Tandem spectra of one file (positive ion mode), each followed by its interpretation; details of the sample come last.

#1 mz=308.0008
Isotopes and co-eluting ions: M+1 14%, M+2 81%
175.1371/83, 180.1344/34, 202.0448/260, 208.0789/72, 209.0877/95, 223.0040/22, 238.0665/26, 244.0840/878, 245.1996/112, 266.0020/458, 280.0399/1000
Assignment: Reads as inorganic or metal-containing ion. This scan alone may not settle the call. Confidence 0.78. It comes off at 0.2 min. Energy setting: 35.

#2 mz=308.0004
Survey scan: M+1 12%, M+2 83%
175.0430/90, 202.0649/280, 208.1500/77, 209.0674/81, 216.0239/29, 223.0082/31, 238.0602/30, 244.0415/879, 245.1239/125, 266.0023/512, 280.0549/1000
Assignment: Reads as inorganic or metal-containing ion. This scan alone may not settle the call. Confidence 0.78. It comes off at 0.3 min. Energy setting: 35.

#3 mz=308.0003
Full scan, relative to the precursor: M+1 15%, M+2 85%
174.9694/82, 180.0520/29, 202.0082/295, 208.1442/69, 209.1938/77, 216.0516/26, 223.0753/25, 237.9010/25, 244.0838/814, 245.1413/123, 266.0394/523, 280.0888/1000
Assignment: Reads as inorganic or metal-containing ion. This scan alone may not settle the call. Confidence 0.78. It comes off at 0.3 min. Energy setting: 35.

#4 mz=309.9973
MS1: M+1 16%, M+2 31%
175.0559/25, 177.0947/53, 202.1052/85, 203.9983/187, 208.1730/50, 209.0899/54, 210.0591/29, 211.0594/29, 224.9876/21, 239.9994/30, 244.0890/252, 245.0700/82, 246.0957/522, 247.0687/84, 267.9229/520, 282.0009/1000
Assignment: Reads as inorganic or metal-containing ion. This scan alone may not settle the call. Confidence 0.78. It comes off at 0.3 min. Energy setting: 35.

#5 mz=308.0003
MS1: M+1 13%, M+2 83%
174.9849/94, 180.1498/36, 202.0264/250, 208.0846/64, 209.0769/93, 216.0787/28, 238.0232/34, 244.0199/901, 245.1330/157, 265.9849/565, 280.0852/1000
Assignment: Reads as inorganic or metal-containing ion. This scan alone may not settle the call. Confidence 0.78. It comes off at 0.3 min. Energy setting: 35.

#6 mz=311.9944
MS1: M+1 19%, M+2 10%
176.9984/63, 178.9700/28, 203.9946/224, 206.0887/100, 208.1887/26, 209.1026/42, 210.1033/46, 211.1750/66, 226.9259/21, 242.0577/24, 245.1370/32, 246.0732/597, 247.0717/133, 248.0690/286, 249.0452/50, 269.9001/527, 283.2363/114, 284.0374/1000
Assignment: Reads as inorganic or metal-containing ion. This scan alone may not settle the call. Confidence 0.78. It comes off at 0.3 min. Energy setting: 35.

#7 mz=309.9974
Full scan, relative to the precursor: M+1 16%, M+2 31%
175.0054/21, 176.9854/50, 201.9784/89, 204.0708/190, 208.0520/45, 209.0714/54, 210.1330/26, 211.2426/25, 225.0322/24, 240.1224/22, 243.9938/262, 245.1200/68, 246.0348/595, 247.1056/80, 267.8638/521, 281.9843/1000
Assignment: Reads as inorganic or metal-containing ion. This scan alone may not settle the call. Confidence 0.78. It comes off at 0.2 min. Energy setting: 35.

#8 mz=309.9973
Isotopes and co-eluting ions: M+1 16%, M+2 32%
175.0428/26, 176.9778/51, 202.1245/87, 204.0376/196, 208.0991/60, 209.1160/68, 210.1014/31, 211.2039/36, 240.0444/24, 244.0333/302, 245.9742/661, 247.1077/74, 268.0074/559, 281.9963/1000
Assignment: Reads as inorganic or metal-containing ion. This scan alone may not settle the call. Confidence 0.78. It comes off at 0.3 min. Energy setting: 35.

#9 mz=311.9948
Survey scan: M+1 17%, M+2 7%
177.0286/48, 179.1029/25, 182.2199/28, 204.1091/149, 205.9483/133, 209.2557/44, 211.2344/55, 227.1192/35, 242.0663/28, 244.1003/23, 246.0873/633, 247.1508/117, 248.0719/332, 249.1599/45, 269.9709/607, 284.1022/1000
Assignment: Reads as inorganic or metal-containing ion. This scan alone may not settle the call. Confidence 0.78. It comes off at 0.2 min. Energy setting: 35.

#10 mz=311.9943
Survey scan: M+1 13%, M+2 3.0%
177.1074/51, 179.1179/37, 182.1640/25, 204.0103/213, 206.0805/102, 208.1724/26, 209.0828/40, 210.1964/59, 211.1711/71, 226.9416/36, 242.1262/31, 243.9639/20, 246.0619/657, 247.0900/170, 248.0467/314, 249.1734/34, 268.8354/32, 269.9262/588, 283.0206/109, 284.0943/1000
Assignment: Reads as inorganic or metal-containing ion. This scan alone may not settle the call. Confidence 0.78. It comes off at 0.3 min. Energy setting: 35.

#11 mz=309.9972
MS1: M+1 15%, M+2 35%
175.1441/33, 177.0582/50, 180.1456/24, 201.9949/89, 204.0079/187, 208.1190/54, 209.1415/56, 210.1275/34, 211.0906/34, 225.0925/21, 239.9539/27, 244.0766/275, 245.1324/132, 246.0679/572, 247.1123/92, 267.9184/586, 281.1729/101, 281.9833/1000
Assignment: Reads as inorganic or metal-containing ion. This scan alone may not settle the call. Confidence 0.78. It comes off at 0.4 min. Energy setting: 35.

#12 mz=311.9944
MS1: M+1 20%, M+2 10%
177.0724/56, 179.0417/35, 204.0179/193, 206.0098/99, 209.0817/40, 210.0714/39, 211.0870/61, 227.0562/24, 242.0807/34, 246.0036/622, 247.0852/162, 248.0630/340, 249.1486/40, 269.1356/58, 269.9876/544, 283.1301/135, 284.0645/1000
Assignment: Reads as inorganic or metal-containing ion. This scan alone may not settle the call. Confidence 0.78. It comes off at 0.3 min. Energy setting: 35.

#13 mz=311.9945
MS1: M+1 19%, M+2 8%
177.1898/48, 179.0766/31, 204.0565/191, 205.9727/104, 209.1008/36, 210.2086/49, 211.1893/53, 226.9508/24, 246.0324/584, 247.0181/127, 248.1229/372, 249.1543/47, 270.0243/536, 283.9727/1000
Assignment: Reads as inorganic or metal-containing ion. This scan alone may not settle the call. Confidence 0.78. It comes off at 0.2 min. Energy setting: 35.

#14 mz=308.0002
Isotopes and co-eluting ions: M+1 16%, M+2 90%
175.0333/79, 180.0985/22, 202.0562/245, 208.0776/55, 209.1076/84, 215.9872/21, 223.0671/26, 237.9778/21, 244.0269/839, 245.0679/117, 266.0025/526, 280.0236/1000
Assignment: Reads as inorganic or metal-containing ion. This scan alone may not settle the call. Confidence 0.78. It comes off at 0.4 min. Energy setting: 35.

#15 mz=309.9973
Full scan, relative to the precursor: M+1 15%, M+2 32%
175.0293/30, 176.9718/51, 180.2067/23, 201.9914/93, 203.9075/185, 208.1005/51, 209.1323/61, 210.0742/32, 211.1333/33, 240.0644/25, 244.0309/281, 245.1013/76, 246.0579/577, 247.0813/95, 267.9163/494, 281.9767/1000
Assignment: Reads as inorganic or metal-containing ion. This scan alone may not settle the call. Confidence 0.78. It comes off at 0.3 min. Energy setting: 35.

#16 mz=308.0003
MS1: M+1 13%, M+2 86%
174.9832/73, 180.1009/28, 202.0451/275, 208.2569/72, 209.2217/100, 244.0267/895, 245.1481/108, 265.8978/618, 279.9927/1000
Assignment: Reads as inorganic or metal-containing ion. This scan alone may not settle the call. Confidence 0.78. It comes off at 0.3 min. Energy setting: 35.

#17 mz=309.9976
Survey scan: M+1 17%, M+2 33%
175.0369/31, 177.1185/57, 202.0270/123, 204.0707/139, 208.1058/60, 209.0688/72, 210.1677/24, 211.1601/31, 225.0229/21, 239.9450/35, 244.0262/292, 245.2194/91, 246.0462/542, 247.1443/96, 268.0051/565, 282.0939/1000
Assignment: Reads as inorganic or metal-containing ion. This scan alone may not settle the call. Confidence 0.78. It comes off at 0.2 min. Energy setting: 35.

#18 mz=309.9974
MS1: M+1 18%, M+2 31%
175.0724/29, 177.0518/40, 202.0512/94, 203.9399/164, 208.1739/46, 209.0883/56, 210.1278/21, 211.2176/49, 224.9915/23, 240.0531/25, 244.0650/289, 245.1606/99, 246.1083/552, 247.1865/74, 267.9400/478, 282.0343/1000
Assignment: Reads as inorganic or metal-containing ion. This scan alone may not settle the call. Confidence 0.78. It comes off at 0.3 min. Energy setting: 35.

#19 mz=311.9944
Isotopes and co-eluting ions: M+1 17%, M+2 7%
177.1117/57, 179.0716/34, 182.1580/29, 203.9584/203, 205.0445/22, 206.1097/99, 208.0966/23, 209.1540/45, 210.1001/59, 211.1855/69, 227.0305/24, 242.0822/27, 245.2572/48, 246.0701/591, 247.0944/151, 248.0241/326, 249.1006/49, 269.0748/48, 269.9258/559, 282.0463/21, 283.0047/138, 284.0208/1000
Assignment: Reads as inorganic or metal-containing ion. This scan alone may not settle the call. Confidence 0.78. It comes off at 0.3 min. Energy setting: 35.

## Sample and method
Species named by the depositors: Brassica oleracea var. capitata
MS platform: LTQ-FT (Thermo Fisher Scientific)
This injection: tissue: leaf; organism: Brassica oleracea var. capitata; cultivar: Hatukoi
Study: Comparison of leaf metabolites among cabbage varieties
